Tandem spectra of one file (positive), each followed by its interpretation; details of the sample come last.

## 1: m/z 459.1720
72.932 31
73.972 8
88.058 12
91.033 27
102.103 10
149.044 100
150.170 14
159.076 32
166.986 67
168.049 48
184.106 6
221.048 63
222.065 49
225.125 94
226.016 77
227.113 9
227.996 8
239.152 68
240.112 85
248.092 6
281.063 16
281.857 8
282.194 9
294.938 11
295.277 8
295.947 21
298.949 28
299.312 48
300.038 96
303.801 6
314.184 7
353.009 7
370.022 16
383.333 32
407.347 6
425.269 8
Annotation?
Not annotated. tR 47.9 min.

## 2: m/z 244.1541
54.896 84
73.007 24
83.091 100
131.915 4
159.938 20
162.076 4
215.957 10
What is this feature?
The ion is C12H22NO4+. This scan alone may not settle the call. Much of the strong signal is not assigned to this ion. tR 47.9 min.

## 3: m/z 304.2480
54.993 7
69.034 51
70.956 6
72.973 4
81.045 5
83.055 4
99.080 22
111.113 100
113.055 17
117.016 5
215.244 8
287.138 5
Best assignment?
Tentative composition C16H34NO4+. Much of the strong signal is not assigned to this ion. tR 47.9 min.

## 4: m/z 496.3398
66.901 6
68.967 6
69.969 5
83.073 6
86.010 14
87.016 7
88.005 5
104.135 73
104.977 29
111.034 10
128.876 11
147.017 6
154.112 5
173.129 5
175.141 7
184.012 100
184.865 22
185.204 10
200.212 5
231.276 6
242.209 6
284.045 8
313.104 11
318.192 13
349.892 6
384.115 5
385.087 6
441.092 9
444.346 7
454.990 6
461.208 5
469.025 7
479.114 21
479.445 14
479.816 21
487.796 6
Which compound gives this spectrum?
Tentative composition C24H51NO7P+. Much of the strong signal is not assigned to this ion. tR 47.9 min.

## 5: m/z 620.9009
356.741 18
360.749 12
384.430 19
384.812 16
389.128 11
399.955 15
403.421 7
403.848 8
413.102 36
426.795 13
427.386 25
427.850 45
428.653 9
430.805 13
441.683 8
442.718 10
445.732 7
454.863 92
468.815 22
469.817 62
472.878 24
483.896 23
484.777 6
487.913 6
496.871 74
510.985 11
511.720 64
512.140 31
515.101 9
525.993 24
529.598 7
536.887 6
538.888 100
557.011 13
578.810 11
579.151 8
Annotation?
Reads as inorganic or metal-containing ion. tR 47.9 min.

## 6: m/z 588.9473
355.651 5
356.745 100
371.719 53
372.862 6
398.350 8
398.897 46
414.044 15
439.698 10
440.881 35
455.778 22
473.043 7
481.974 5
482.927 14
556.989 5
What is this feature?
Reads as inorganic or metal-containing ion. tR 47.9 min.

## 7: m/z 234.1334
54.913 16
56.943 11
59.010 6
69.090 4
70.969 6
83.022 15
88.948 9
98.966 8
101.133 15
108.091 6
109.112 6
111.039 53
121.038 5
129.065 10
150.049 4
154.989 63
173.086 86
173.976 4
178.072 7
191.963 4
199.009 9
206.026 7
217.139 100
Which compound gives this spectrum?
Tentative composition C10H20NO5+. Much of the strong signal is not assigned to this ion. tR 47.9 min.

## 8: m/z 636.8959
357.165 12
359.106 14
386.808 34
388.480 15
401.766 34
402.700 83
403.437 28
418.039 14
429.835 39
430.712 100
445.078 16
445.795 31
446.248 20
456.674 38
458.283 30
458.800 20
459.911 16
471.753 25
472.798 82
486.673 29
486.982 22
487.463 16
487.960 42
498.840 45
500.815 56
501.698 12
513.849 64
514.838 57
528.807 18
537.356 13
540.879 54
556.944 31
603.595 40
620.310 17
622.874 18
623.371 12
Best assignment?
Reads as inorganic or metal-containing ion. tR 47.9 min.

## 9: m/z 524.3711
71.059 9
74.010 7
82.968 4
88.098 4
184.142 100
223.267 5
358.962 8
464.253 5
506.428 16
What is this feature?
Tentative composition C26H55NO7P+. This scan alone may not settle the call. Much of the strong signal is not assigned to this ion. tR 47.9 min.

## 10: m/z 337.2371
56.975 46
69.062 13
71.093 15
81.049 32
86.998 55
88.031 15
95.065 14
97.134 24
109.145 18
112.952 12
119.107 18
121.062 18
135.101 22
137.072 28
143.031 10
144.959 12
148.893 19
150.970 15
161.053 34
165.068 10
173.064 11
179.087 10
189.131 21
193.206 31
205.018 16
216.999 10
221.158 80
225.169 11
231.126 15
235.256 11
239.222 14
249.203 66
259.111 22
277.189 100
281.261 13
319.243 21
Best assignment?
Tentative composition C20H33O4+. Much of the strong signal is not assigned to this ion. tR 47.9 min.

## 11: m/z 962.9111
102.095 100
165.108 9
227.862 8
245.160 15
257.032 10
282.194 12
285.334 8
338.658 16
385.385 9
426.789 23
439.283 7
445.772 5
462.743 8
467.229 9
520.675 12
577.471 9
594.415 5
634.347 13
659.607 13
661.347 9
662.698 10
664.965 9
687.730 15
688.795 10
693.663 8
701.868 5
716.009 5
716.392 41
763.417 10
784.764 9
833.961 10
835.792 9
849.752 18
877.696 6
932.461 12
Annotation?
Tentative composition C61H120NO6+. Much of the strong signal is not assigned to this ion. tR 47.9 min.

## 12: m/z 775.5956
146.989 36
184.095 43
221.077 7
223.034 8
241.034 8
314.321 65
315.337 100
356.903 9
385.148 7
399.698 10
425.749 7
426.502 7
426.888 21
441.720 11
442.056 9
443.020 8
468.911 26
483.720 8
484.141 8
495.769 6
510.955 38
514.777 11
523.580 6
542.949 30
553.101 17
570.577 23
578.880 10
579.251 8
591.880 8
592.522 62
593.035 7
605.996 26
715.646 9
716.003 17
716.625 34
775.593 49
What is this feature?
A weak lead: PC 34:2, C42H80NO8P, [M+NH4]+. tR 47.9 min.

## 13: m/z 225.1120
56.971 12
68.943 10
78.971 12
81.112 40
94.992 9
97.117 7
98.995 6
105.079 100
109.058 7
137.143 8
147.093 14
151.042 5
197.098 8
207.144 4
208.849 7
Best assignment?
The ion is C12H17O4+. This scan alone may not settle the call. tR 47.9 min.

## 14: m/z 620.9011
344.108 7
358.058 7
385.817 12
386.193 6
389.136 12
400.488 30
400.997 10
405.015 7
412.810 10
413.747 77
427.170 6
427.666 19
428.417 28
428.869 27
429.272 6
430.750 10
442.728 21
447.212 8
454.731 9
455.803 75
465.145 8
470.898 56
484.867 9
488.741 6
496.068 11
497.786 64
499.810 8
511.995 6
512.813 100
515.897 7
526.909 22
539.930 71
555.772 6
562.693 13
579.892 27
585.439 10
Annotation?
Reads as inorganic or metal-containing ion. tR 47.9 min.

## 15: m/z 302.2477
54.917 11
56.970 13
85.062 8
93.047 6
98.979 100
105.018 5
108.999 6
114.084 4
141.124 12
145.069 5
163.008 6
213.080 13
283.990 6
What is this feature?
Tentative composition C20H32NO+. Much of the strong signal is not assigned to this ion. tR 47.9 min.

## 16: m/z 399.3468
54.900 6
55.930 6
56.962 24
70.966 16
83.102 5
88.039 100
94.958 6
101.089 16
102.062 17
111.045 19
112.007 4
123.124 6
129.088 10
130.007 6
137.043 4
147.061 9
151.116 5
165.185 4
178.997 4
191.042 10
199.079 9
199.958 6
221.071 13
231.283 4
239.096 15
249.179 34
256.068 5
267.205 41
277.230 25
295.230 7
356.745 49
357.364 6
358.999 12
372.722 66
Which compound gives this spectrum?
Tentative composition C24H47O4+. Much of the strong signal is not assigned to this ion. tR 47.9 min.

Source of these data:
Organism or sample type: Homo sapiens
Instrument: Orbitrap Eclipse
Run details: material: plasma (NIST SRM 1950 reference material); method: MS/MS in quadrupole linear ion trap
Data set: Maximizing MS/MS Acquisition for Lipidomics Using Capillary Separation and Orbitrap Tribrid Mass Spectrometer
Keywords: lipidomics, nanoLC, tribrid instrument
